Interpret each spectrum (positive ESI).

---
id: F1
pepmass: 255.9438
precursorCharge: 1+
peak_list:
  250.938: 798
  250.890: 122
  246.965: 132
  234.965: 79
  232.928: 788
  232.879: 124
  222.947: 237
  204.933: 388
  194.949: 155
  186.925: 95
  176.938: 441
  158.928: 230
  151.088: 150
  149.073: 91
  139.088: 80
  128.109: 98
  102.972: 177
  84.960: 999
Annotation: Likely inorganic or metal-containing ion. Eluted at 0.3 min.

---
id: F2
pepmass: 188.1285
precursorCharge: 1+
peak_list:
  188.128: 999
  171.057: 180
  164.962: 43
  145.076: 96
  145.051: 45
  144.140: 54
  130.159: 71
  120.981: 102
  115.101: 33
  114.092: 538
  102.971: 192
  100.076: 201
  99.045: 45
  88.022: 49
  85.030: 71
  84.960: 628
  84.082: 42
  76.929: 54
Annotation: Tentative composition C9H18NO3+. Eluted at 0.3 min.

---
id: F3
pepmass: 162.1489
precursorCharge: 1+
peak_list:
  162.149: 999  # C8H20NO2+ (precursor)
  147.055: 21
  146.961: 12
  146.081: 11
  134.117: 15  # C6H16NO2+ loss of C2H4
  128.951: 11
  120.878: 185
  119.060: 76
  119.002: 9
  118.123: 86  # C6H16NO+ loss of C2H4O
  118.086: 47  # C5H12NO2+ loss of C3H8
  116.107: 60  # C6H14NO+ loss of C2H6O
  102.971: 11
  102.092: 29  # C5H12NO+ loss of C3H8O
  100.112: 40  # C6H14N+ loss of C2H6O2
  100.077: 60  # C5H10NO+ loss of C3H10O
  86.097: 32  # C5H12N+ loss of C3H8O2
  84.960: 46
Annotation: Ion formula C8H20NO2+; adduct and structure open. Class: Organonitrogen compounds. Eluted at 0.3 min.

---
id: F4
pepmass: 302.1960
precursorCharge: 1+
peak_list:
  302.196: 999  # C15H28NO5+ (precursor)
  275.915: 55
  203.114: 45
  202.107: 425  # C9H16NO4+
  162.076: 130  # C6H12NO4+
  149.014: 39
  145.051: 75  # C6H9O4+
  143.998: 37
  132.104: 45  # C6H14NO2+
  128.108: 39  # C7H14NO+
  123.118: 261  # C9H15+
  103.096: 47
  102.092: 818  # C5H12NO+
  84.960: 132
  84.082: 42  # C5H10N+
  81.071: 37  # C6H9+
Annotation: Tentatively CC1(C)CC(OC(=O)CCC(=O)O)CC(C)(C)N1CCO or a related isomer (C15H27NO5, [M+H]+). Eluted at 0.3 min.
Chance of each structure for C15H27NO5 [M+H]+: CC1(C)CC(O)CC(C)(C)N1CCOC(=O)CCC(=O)O: 0.30; CC1(C)CC(OC(=O)CCC(=O)O)CC(C)(C)N1CCO: 0.30; something else: 0.40

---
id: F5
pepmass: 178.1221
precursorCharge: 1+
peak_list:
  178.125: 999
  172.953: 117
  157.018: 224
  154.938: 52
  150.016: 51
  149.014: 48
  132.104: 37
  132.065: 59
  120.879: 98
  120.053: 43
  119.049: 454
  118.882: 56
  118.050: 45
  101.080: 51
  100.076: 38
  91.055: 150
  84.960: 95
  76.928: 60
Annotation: Tentative composition C11H16NO+. Eluted at 0.3 min.

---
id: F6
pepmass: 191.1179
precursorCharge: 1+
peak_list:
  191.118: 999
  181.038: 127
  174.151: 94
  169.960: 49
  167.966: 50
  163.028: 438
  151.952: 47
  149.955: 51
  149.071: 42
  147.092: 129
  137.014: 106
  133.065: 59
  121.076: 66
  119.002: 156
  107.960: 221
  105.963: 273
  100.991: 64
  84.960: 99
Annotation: Tentative composition C11H15N2O+. Some main peaks are unassigned, so the spectrum may be mixed. Eluted at 0.3 min.

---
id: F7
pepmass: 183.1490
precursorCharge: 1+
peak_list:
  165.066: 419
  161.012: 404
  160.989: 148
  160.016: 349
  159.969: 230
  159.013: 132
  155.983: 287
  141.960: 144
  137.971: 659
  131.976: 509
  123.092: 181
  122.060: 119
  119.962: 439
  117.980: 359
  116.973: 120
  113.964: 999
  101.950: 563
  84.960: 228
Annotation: Ion formula C10H19N2O+; adduct and structure open. This scan alone may not settle the call. Some main peaks are unassigned, so the spectrum may be mixed. Eluted at 0.4 min.

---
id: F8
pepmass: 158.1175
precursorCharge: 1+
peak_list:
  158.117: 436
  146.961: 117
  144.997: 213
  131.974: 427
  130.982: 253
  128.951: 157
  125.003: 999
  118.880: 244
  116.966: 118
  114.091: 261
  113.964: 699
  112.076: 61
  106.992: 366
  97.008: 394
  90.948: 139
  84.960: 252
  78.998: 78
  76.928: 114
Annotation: Ion formula C8H16NO2+; adduct and structure open. This scan alone may not settle the call. Some main peaks are unassigned, so the spectrum may be mixed. Eluted at 0.4 min.

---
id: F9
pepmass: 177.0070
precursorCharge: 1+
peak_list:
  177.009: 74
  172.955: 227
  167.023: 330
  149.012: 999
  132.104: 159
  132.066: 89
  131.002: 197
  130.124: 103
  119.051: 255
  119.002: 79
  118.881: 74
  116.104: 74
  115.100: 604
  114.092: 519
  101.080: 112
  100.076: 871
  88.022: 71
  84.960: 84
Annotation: Likely metal adduct ion. This scan alone may not settle the call. Eluted at 0.4 min.

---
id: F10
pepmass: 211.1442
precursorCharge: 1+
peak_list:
  211.144: 999  # C11H19N2O2+ (precursor)
  200.922: 125
  193.136: 85  # C11H17N2O+ loss of H2O
  193.100: 128
  193.083: 37
  190.937: 89
  175.089: 38
  167.118: 125  # C9H15N2O+ loss of C2H4O
  166.112: 244
  165.091: 37  # C10H13O2+ loss of CH6N2
  149.109: 37  # C9H13N2+ loss of C2H6O2
  149.072: 99  # C8H9N2O+ loss of C3H10O
  144.999: 85
  135.093: 82  # C8H11N2+ loss of C3H8O2
  130.983: 33
  96.046: 83  # C5H6NO+
  88.077: 106  # C4H10NO+
  84.961: 113
Annotation: Tentative composition C11H19N2O2+. Eluted at 0.4 min.
Chance of each structure for C11H18N2O2 [M+H]+: 2-[3-(2-hydroxyethylamino)-2-methylanilino]ethanol, Cc1c(NCCO)cccc1NCCO: 0.20; Nc1cccc(N(CCO)CCCO)c1 (in silico): 0.03; CCN(CCO)c1ccc(N)c(CO)c1 (in silico): 0.03; something else: 0.74

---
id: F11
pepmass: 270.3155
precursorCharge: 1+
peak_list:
  270.315: 999  # C18H40N+ (precursor)
  186.222: 87  # C12H28N+ loss of C6H12
  157.180: 57
  156.175: 620  # C10H22N+
  123.092: 381
  84.961: 48
Annotation: Tentative composition C18H40N+. Eluted at 0.4 min.
Chance of each structure for C18H40N [M]+: dihexyl(dipropyl)azanium, CCCCCC[N+](CCC)(CCC)CCCCCC: 0.27; something else: 0.73

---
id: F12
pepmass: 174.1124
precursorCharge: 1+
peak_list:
  174.112: 999  # C8H16NO3+ (precursor)
  165.007: 16
  155.070: 26
  151.937: 22
  146.961: 25
  146.081: 17  # C6H12NO3+ loss of C2H4
  128.951: 31
  128.143: 25
  123.945: 16
  115.101: 30
  114.092: 230  # C6H12NO+ loss of C2H4O2
  113.964: 27
  111.044: 24  # C6H7O2+ loss of C2H9NO
  105.935: 15
  100.991: 14
  100.076: 137  # C5H10NO+ loss of C3H6O2
  87.045: 15  # C4H7O2+ loss of C4H9NO
  84.960: 17
Annotation: Ion C8H16NO3+, likely [M+H]+ of C8H15NO3; structure open. Eluted at 0.4 min.

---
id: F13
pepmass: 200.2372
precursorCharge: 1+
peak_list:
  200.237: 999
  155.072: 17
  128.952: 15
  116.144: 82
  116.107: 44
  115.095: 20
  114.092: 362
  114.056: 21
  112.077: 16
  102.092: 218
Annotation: Tentative composition C13H30N+. This scan alone may not settle the call. Eluted at 0.4 min.

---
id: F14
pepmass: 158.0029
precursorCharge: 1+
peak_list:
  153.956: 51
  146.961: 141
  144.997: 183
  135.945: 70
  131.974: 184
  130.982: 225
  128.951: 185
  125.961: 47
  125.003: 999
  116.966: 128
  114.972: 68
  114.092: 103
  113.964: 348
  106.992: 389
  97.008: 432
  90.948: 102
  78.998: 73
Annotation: Likely inorganic or metal-containing ion. Eluted at 0.4 min.

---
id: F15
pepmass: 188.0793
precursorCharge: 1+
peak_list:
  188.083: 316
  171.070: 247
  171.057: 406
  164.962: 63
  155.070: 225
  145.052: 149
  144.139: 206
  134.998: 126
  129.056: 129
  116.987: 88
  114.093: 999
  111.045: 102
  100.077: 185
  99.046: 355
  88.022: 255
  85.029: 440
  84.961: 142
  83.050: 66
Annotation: Ion formula C8H11N3NaO+; adduct and structure open. This ion alone may not settle the call. Eluted at 0.4 min.

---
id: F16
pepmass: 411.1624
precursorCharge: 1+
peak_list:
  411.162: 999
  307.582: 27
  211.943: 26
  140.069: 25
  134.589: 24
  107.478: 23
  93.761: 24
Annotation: Ion formula C18H28NaO9+; adduct and structure open. This ion alone may not settle the call. Eluted at 0.4 min.

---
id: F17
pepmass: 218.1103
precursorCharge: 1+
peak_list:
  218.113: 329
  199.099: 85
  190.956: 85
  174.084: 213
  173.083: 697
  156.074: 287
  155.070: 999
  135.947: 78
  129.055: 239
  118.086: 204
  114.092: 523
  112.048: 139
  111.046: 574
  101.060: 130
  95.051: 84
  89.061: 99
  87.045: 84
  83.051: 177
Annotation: Tentatively Lactone G (AA-DEG), O=C1CCCCC(=O)OCCOCCO1 (C10H16O5, [M+H]+). What was isolated is the M+1 isotope of that ion. Eluted at 0.4 min.

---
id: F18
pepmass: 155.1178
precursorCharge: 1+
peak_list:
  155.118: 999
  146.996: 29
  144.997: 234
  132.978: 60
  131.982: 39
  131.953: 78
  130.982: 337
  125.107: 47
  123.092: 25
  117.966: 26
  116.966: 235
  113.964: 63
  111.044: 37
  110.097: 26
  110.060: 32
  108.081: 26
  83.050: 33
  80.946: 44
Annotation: Ion C8H15N2O+, likely [M+H]+ of C8H14N2O; structure open. Eluted at 0.4 min.

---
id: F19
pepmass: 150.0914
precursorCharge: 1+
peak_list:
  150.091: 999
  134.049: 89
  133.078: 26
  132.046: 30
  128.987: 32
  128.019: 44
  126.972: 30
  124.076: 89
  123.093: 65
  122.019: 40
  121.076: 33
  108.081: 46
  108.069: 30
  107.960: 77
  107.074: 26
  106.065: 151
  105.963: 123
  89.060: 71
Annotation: Ion C9H12NO+, likely [M+H]+ of C9H11NO; structure open. Eluted at 0.5 min.

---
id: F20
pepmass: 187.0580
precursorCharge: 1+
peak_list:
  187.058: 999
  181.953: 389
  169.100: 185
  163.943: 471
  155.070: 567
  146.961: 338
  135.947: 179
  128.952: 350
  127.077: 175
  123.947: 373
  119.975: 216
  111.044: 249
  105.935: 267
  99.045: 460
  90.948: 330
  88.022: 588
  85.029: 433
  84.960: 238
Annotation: Tentative composition C6H12NaO5+. This scan alone may not settle the call. Some main peaks are unassigned, so the spectrum may be mixed. Eluted at 0.5 min.

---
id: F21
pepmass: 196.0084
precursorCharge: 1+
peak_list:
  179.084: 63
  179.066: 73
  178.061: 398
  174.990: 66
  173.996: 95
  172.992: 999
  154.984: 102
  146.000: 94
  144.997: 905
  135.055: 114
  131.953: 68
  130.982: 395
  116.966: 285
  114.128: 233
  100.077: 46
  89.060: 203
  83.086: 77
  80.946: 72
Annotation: Likely inorganic or metal-containing ion. This scan alone may not settle the call. Eluted at 0.5 min.

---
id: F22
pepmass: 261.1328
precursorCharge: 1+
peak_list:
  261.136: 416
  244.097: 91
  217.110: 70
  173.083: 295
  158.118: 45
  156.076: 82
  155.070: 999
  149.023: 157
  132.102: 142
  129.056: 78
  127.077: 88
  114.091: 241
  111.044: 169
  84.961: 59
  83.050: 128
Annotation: Probably not a sample metabolite as such: magnesium adduct ion, MgC12H19N3O2+. Eluted at 0.5 min.

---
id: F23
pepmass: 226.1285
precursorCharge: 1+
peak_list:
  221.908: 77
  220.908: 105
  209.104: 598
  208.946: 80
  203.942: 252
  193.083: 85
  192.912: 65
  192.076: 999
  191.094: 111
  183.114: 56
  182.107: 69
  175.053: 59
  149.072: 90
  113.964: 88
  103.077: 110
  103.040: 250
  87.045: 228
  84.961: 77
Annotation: Tentative composition C9H16N5O2+. Eluted at 0.5 min.

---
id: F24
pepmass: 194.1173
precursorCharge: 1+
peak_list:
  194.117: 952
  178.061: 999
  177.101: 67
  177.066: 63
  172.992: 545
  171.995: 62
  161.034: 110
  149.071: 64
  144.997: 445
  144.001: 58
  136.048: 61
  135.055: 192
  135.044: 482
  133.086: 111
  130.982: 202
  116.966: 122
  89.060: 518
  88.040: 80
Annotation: Tentative composition C11H16NO2+. Some main peaks are unassigned, so the spectrum may be mixed. Eluted at 0.5 min.

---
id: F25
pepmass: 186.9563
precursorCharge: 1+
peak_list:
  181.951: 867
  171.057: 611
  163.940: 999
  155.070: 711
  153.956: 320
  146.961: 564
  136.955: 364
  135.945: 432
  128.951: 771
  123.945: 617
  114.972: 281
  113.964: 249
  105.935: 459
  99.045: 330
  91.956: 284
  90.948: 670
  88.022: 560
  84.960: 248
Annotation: Likely inorganic or metal-containing ion. This scan alone may not settle the call. Eluted at 0.5 min.

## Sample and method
Organism or sample type: Homo sapiens
Instrument: Q Exactive
Study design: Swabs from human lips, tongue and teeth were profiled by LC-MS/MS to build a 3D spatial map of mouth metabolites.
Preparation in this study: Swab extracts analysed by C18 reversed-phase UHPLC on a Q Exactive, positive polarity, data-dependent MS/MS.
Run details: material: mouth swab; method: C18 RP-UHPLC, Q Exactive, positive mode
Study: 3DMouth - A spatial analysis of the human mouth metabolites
Tags: Human, Swab, Mouth, Teeth
